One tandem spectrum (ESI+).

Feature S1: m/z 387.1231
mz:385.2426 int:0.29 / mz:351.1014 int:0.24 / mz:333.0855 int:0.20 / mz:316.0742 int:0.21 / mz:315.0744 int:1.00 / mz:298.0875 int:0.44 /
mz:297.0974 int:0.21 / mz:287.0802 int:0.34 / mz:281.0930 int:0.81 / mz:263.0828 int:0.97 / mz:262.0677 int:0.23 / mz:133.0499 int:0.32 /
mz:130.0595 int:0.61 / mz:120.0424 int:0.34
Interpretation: Neutral losses: 2 H2O to 351.1014. Formula candidates: C16H23N2O7S+ (88% of fragment height). tR 699 s.

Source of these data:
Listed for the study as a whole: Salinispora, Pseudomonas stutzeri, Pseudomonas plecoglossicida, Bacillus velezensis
MS platform: micrOTOF-Q II
Preparation in this study: Cultivation in A1 liquid medium, ethyl acetate extraction, LC-MS on micrOTOF-Q II.
Medium: A1 liquid medium
Extract: ethyl acetate
Material: culture extract
Project: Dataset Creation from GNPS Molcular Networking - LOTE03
